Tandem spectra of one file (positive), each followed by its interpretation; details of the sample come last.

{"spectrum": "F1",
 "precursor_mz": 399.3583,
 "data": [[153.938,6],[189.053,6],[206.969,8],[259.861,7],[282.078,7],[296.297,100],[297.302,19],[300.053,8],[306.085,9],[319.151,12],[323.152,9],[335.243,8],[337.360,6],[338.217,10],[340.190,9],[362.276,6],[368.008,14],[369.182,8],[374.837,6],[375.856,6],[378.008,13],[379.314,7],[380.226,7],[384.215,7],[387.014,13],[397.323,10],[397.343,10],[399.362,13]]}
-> Ion C23H47N2O3+, likely [M+H]+ of C23H46N2O3; structure open. Class: Carboxylic acids and derivatives. Eluted at 4.4 min.
Fragment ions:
  296.297 C19H38NO+
  337.360 C22H45N2+ (loss of CH2O3)
  399.362 C23H47N2O3+ precursor
Possible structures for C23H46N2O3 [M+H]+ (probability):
  pendecamaine, CCCCCCCCCCCCCCCC(=O)NCCC[N+](C)(C)CC(=O)[O-]: 0.47
  other: 0.53

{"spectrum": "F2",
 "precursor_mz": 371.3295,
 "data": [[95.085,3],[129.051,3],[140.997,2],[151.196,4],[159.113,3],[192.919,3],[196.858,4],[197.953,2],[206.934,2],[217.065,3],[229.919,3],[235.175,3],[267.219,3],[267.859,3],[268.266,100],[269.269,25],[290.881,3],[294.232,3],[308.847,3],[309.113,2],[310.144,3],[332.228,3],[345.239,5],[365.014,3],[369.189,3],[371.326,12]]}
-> Composition C21H43N2O3+; not identified further. This scan alone may not settle the call. Eluted at 4.0 min.
Fragment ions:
  268.266 C17H34NO+
  371.326 C21H43N2O3+ precursor

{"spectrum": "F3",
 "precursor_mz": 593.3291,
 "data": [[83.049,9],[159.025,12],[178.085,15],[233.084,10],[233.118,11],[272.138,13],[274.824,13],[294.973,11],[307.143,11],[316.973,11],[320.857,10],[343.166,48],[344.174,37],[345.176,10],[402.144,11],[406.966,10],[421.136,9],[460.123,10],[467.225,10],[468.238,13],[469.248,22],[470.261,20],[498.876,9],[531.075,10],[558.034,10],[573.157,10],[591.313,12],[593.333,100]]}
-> Ion C33H45N4O6+, likely [M+H]+ of C33H44N4O6; structure open. Class: Tetrapyrroles and derivatives. This scan alone may not settle the call. Eluted at 3.1 min.
Fragment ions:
  83.049 C5H7O+
  178.085 C10H12NO2+
  233.084 C14H9N4+
  233.118 C14H17O3+
  272.138 C15H18N3O2+
  344.174 C22H22N3O+
  421.136 C23H21N2O6+
  468.238 C27H34NO6+
  470.261 C26H36N3O5+
  593.333 C33H45N4O6+ precursor
Possible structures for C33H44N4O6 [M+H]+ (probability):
  CCC1=C(C)C(=O)NC1CC1=NC(=Cc2[nH]c(CC3NC(=O)C(CC)C3C)c(C)c2CCC(=O)O)C(CCC(=O)O)=C1C (in silico): 0.10
  CCC=C(C)C(Cc1[nH]c(C=C2N=C(CC3NC(=O)C(C)=C3CC)C(C)=C2CCC(=O)O)c(CCC(=O)O)c1C)NC=O: 0.03
  other: 0.87

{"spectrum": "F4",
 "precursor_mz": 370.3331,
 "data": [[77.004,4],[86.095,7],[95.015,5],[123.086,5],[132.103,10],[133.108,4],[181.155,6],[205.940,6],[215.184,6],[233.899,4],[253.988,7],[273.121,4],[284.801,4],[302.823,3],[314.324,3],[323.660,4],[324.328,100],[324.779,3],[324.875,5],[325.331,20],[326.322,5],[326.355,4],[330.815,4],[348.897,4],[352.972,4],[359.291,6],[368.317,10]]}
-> Tentative composition C22H44NO3+. Eluted at 5.4 min.
Fragment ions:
  86.095 C5H12N+
  132.103 C6H14NO2+
  324.328 C21H42NO+ (loss of CH2O2)

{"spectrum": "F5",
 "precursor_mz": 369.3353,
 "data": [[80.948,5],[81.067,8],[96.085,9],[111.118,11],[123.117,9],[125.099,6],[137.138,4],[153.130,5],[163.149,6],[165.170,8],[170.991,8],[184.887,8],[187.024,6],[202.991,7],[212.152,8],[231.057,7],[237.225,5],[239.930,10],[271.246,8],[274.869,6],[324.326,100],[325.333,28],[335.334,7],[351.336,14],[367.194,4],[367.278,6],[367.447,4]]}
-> Small ions: 163.149 C12H19+, 111.118 C8H15+. No formula scored well. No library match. Eluted at 5.6 min.

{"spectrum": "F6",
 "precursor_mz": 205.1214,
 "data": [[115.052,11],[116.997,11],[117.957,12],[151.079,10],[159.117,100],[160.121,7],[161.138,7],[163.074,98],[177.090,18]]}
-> Neutral losses: C2H4 to 177.090, C3H6 to 163.074, CH2O2 to 159.117. Formula candidates: C13H17O2+ (57% of fragment height). If C13H17O2+: fragments: 177.090 C11H13O2+, 163.074 C10H11O2+, 159.117 C12H15+. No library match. Eluted at 3.1 min.

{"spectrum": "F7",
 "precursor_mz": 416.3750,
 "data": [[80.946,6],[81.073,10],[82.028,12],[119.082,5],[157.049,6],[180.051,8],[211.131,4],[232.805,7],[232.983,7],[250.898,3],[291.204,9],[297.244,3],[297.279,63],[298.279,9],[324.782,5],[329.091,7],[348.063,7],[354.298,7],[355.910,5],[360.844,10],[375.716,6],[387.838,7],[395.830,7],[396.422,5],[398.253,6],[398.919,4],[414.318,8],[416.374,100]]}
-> Tentative composition C24H50NO4+. Eluted at 4.7 min.

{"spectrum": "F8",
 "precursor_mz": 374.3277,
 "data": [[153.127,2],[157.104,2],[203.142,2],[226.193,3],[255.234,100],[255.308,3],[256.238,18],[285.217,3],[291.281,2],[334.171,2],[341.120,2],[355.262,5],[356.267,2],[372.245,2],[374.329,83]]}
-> Ion C21H44NO4+, likely [M]+ of C21H44NO4; structure open. Eluted at 4.2 min.
Fragment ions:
  255.234 C16H31O2+
  374.329 C21H44NO4+ precursor
Possible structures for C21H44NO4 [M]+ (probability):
  bis(2-hydroxyethyl)-methyl-(2-tetradecanoyloxyethyl)azanium, CCCCCCCCCCCCCC(=O)OCC[N+](C)(CCO)CCO: 0.51
  other: 0.49

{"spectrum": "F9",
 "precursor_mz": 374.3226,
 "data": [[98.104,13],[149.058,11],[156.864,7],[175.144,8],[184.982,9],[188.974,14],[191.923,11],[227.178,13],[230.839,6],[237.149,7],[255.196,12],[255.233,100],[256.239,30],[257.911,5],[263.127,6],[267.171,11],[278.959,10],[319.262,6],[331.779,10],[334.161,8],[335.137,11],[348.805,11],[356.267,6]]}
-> Composition C21H44NO4+; not identified further. This scan alone may not settle the call. Eluted at 4.2 min.

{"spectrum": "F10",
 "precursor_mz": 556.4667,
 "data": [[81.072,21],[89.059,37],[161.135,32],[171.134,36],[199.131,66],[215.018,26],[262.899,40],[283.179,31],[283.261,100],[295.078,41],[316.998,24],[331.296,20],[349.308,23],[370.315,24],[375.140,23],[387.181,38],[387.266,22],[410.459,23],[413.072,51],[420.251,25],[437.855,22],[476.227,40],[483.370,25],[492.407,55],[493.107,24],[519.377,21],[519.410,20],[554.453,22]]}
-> Small ions: 89.059 C4H9O2+, 81.072 C6H9+. No formula scored well. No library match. Eluted at 5.0 min.

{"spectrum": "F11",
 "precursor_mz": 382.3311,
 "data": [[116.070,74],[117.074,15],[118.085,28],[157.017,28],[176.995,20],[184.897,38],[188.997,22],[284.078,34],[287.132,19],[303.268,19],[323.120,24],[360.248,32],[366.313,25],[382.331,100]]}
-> Small ions: 118.085 C5H12NO2+, 116.070 C5H10NO2+. No formula scored well. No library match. Eluted at 5.6 min.

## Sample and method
Organism or sample type: Homo sapiens
Instrument: maXis
Preparation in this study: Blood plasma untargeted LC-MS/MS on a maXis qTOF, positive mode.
Material: blood plasma
Treatment: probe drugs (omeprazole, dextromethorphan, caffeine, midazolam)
Method: LC-MS/MS positive mode maXis
Time: 300 min after dosing
Clinical group: before antibiotics
Title: INN - Drug Metabolism Blood
MassIVE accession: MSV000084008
